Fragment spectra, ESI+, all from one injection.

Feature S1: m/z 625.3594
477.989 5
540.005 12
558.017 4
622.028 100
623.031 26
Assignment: Composition C34H49N4O7+; not identified further. A better scan would help confirm this. Some main peaks are unassigned, so the spectrum may be mixed. Retention time: 4.7 min.

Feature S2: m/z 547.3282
298.173 3
299.176 100 C18H23N2O2+
300.177 24
301.179 3
422.243 6 C25H32N3O3+
423.251 7 C27H35O4+
424.260 4
493.996 3
547.327 19 precursor
Assignment: C32H43N4O4+; most likely C32H42N4O4 as [M+H]+. No structure assigned. Retention time: 5.1 min.

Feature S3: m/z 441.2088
125.095 7
157.083 5 C6H14NaO3+
197.076 7
211.093 19 C9H16NaO4+
231.058 6
245.134 5 C10H22NaO5+
253.101 7
261.109 5 C13H18NaO4+
267.115 7
441.208 100 precursor
Assignment: Tentative composition C20H34NaO9+. Retention time: 5.2 min.

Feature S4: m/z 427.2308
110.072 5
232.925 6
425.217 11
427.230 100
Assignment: Composition C20H36NaO8+; not identified further. This ion alone may not settle the call. Retention time: 5.3 min.

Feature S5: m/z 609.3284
148.075 29 C9H10NO+
150.092 12 C9H12NO+
166.087 100 C9H12NO2+
167.092 6
168.101 38 C9H14NO2+
273.161 17 C16H21N2O2+
274.174 6 C12H24N3O4+
275.174 15 C16H23N2O2+
291.169 40 C16H23N2O3+
292.172 7
293.186 22 C16H25N2O3+
465.236 5
607.334 6
609.321 11 precursor
Assignment: C33H45N4O7+; most likely C33H44N4O7 as [M+H]+. No structure assigned. Class: Tetrapyrroles and derivatives. Retention time: 5.3 min.
Ranked candidates for C33H44N4O7 [M+H]+: CCC1=C(C)C(Cc2[nH]c(Cc3[nH]c(CC4NC(=O)C(C)=C4CCO)c(C)c3CCC(=O)O)c(CCC(=O)O)c2C)NC1=O (0.10) | none of these (0.90)

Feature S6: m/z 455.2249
97.100 3 C7H13+
121.101 2 C9H13+
125.096 8 C8H13O+
153.093 4
171.102 3 C9H15O3+
211.094 19 C9H16NaO4+
212.094 3
227.130 2
245.137 11
263.083 1
267.121 25
268.124 2
453.213 2
455.225 100 precursor
Assignment: Tentative composition C21H36NaO9+. Retention time: 5.4 min.

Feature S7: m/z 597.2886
197.076 4
211.095 6
227.130 6
409.183 20
410.190 5
423.197 9 C20H32NaO8+
437.216 6
438.218 3 C21H35NaO8+•
439.235 4 C23H35O8+
555.260 4
595.338 9
597.292 100 precursor
Assignment: Tentative composition C28H46NaO12+. Retention time: 6.0 min.

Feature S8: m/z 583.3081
107.087 4
125.095 5 C8H13O+
211.092 7 C9H16NaO4+
373.222 5 C19H33O7+
395.203 5
396.201 4
409.217 9 C20H34NaO7+
423.201 16 C20H32NaO8+
558.016 18
580.358 5
581.326 7
583.308 100 precursor
Assignment: Tentative composition C28H48NaO11+. This ion alone may not settle the call. Retention time: 6.1 min.

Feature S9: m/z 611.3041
125.097 3 C8H13O+
157.086 2 C8H13O3+
171.102 2 C9H15O3+
197.078 6 C8H14NaO4+
211.094 8
213.112 3 C11H17O4+
227.128 4 C12H19O4+
401.221 2
423.199 23
424.203 6
437.214 12
438.223 3
439.225 2
611.303 100 precursor
Assignment: Tentative composition C29H48NaO12+. Retention time: 6.2 min.

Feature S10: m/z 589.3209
125.096 31 C8H13O+
153.091 13 C9H13O2+
157.086 20 C8H13O3+
171.101 42 C9H15O3+
189.113 21
213.111 54 C11H17O4+
227.127 100 C12H19O4+
383.205 45 C20H31O7+
397.223 33 C21H33O7+
401.217 62 C20H33O8+
402.222 12
415.233 31 C21H35O8+
553.297 18 C29H45O10+ (2 H2O lost)
571.312 22 C29H47O11+ (H2O lost)
Assignment: Tentative composition C29H49O12+. Retention time: 6.2 min.

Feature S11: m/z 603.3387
97.101 13 C7H13+
125.096 35 C8H13O+
153.090 15 C9H13O2+
171.101 46 C9H15O3+
189.112 20 C9H17O4+
227.128 100 C12H19O4+
228.132 19
245.137 15 C12H21O5+
397.222 61 C21H33O7+
398.226 15
415.233 65 C21H35O8+
416.238 17
567.315 14 C30H47O10+ (2 H2O lost)
585.326 12 C30H49O11+ (H2O lost)
Assignment: Tentative composition C30H51O12+. Retention time: 6.4 min.

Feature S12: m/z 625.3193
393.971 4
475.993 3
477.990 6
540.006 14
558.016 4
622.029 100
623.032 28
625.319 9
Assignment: Tentative composition C30H50NaO12+. A better scan would help confirm this. Some main peaks are unassigned, so the spectrum may be mixed. Retention time: 6.4 min.

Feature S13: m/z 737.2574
137.062 8
177.057 9
199.038 6
217.047 6 C10H10NaO4+
437.185 7 C31H26NaO+
543.203 15 C32H31O8+
735.397 6
737.256 100 precursor
Assignment: [M+Na]+ of C40H42O12; a weak lead is COc1cc(C=CC(=O)OCC(Cc2ccc(O)c(OC)c2)C(COC(=O)C=Cc2ccc(O)c(OC)c2)Cc2ccc(O)c(OC)c2)ccc1O or something close to it. Retention time: 6.4 min.
Ranked candidates for C40H42O12 [M+Na]+: COc1cc(C=CC(=O)OCC(Cc2ccc(O)c(OC)c2)C(COC(=O)C=Cc2ccc(O)c(OC)c2)Cc2ccc(O)c(OC)c2)ccc1O (0.42) | COc1ccc(C=CC(=O)OCC(Cc2ccc(O)c(OC)c2)C(COC(=O)C=Cc2ccc(O)c(OC)c2)Cc2ccc(O)c(OC)c2)cc1O (0.17) | none of these (0.41)

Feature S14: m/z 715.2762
137.059 34 C8H9O2+
145.028 36 C9H5O2+
177.054 100 C10H9O3+
178.056 18
189.090 11 C12H13O2+
203.106 9 C13H15O2+
227.127 6 C12H19O4+
247.060 16 C13H11O5+
248.067 5
327.158 8 C20H23O4+
353.109 6 C13H21O11+
711.394 5
Assignment: C40H43O12+; most likely C40H42O12 as [M+H]+. No structure assigned. Class: Dibenzylbutane lignans. Retention time: 6.4 min.
Ranked candidates for C40H42O12 [M+H]+: COc1cc(C=CC(=O)OCC(Cc2ccc(O)c(OC)c2)C(COC(=O)C=Cc2ccc(O)c(OC)c2)Cc2ccc(O)c(OC)c2)ccc1O (0.30) | COc1ccc(C=CC(=O)OCC(Cc2ccc(O)c(OC)c2)C(COC(=O)C=Cc2ccc(O)c(OC)c2)Cc2ccc(O)c(OC)c2)cc1O (0.05) | COc1ccc(CC(COC(=O)C=Cc2ccc(O)c(OC)c2)C(COC(=O)C=Cc2ccc(O)c(OC)c2)Cc2ccc(O)c(OC)c2)cc1O (in silico) (0.03) | none of these (0.62)

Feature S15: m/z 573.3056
98.983 5 H4O4P+
155.011 12 C3H8O5P+
227.126 6 C12H19O4+
261.034 5
313.274 100 C19H37O3+
314.280 19
335.073 6 C9H20O11P+
Assignment: Likely the lipid LPI 16:0 (C25H49O12P, [M+H]+). Retention time: 6.8 min.

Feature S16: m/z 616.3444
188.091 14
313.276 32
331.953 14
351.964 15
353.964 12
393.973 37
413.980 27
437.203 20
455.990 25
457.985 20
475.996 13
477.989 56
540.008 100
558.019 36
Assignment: Composition C27H55NO12P+; not identified further. A better scan would help confirm this. Some main peaks are unassigned, so the spectrum may be mixed. Retention time: 6.8 min.

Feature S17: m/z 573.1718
171.101 4 C9H15O3+
233.078 6 C11H14NaO4+
381.102 4
573.173 100 precursor
Assignment: C30H30NaO10+; most likely C30H30O10 as [M+Na]+. No structure assigned. A better scan would help confirm this. Retention time: 7.3 min.
Ranked candidates for C30H30O10 [M+Na]+: O=C(OCCOCCOC(=O)c1ccccc1C(=O)OCCOCCOC(=O)c1ccccc1)c1ccccc1 (in silico) (0.17) | none of these (0.83)

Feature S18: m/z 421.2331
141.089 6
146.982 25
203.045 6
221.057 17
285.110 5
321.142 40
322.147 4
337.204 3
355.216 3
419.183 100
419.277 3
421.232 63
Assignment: Tentative composition C18H39NaO7P+. A better scan would help confirm this. Retention time: 7.4 min.

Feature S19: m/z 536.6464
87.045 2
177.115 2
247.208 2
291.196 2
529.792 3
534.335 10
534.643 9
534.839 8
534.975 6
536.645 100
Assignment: Reads as inorganic or metal-containing ion. Retention time: 7.4 min.

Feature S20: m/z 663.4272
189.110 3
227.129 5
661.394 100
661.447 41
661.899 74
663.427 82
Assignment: Composition C32H64NaO12+; not identified further. This ion alone may not settle the call. Some main peaks are unassigned, so the spectrum may be mixed. Retention time: 7.5 min.

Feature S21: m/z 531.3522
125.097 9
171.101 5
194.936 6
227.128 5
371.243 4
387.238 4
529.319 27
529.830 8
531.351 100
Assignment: Composition C28H51O9+; not identified further. A better scan would help confirm this. Retention time: 7.6 min.

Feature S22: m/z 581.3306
97.104 2
211.095 6
227.127 5
301.143 6 C18H21O4+
311.293 4 C20H39O2+
371.246 5
385.182 2
393.224 13
394.235 6
437.219 8
438.223 3
579.319 5
581.329 100 precursor
Assignment: Tentative composition C29H50NaO10+. Retention time: 7.6 min.

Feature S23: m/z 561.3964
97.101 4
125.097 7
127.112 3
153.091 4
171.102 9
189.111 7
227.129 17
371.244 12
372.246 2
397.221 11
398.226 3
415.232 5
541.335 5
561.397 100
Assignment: Small ions: 127.112 C8H15O+, 125.097 C8H13O+, 97.101 C7H13+. Formula: undetermined. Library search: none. Retention time: 7.6 min.

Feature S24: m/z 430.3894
85.102 4
158.964 3
311.294 100 C20H39O2+
312.299 19
430.385 16 precursor
Assignment: [M]+ of C25H52NO4; a weak lead is bis(2-hydroxyethyl)-methyl-(2-octadecanoyloxyethyl)azanium, CCCCCCCCCCCCCCCCCC(=O)OCC[N+](C)(CCO)CCO or something close to it. Retention time: 8.1 min.
Ranked candidates: bis(2-hydroxyethyl)-methyl-(2-octadecanoyloxyethyl)azanium, CCCCCCCCCCCCCCCCCC(=O)OCC[N+](C)(CCO)CCO as [M]+ (0.62) | 2-(2-prop-2-enoxyethoxy)ethyl octadecanoate, C=CCOCCOCCOC(=O)CCCCCCCCCCCCCCCCC as [M+NH4]+ (0.04) | 2-[2-[2-(methylamino)ethoxy]ethoxy]ethyl octadecanoate, CCCCCCCCCCCCCCCCCC(=O)OCCOCCOCCNC as [M+H]+ (0.03) | none of these (0.31)

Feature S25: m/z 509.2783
89.058 4
175.149 3 C13H19+
317.200 4
453.217 11 C25H35NaO4P+ (C4H8 lost)
454.214 7
507.336 5
509.278 100 precursor
Assignment: C29H43NaO4P+; most likely C29H43O4P as [M+Na]+. No structure assigned. This ion alone may not settle the call. Retention time: 8.1 min.

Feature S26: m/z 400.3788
85.100 4
283.263 4
311.294 100 C20H39O2+ (C4H11NO lost)
312.297 21
400.378 12 precursor
Assignment: Tentative composition C24H50NO3+. Retention time: 8.3 min.
Ranked candidates for C24H50NO3 [M]+: 2-hydroxyethyl-dimethyl-(2-octadecanoyloxyethyl)azanium, CCCCCCCCCCCCCCCCCC(=O)OCC[N+](C)(C)CCO (0.45) | none of these (0.55)

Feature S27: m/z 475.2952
251.047 95
252.050 11
307.110 100 C16H20O4P+
308.113 7
309.112 7
363.171 78 C20H28O4P+
364.178 25 C20H29O4P+•
365.178 6
419.234 6 C24H36O4P+ (C4H8 lost)
473.335 8
Assignment: Tentatively bis(2,4-ditert-butylphenyl) hydrogen phosphate, CC(C)(C)c1ccc(OP(=O)(O)Oc2ccc(C(C)(C)C)cc2C(C)(C)C)c(C(C)(C)C)c1 (C28H43O4P, [M+H]+). Class: Organic phosphoric acids and derivatives. Retention time: 8.4 min.
Ranked candidates for C28H43O4P [M+H]+: bis(2,4-ditert-butylphenyl) hydrogen phosphate, CC(C)(C)c1ccc(OP(=O)(O)Oc2ccc(C(C)(C)C)cc2C(C)(C)C)c(C(C)(C)C)c1 (0.57) | none of these (0.43)

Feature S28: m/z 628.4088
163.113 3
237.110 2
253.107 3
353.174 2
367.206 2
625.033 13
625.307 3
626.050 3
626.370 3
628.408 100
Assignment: Tentative composition C30H62NO10S+. A better scan would help confirm this. Retention time: 8.9 min.

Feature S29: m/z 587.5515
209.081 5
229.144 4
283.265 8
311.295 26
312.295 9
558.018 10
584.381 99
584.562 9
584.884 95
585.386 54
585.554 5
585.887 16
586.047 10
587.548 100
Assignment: Tentative composition C36H72N2NaO2+. This ion alone may not settle the call. Some main peaks are unassigned, so the spectrum may be mixed. Retention time: 9.0 min.

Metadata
Organism: Homo sapiens
Instrument: maXis
Study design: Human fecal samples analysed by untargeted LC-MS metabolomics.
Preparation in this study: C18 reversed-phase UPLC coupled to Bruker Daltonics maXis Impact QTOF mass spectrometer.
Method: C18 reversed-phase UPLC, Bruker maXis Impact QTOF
Material: feces
Study: ONR - Human- QTOF
Accession: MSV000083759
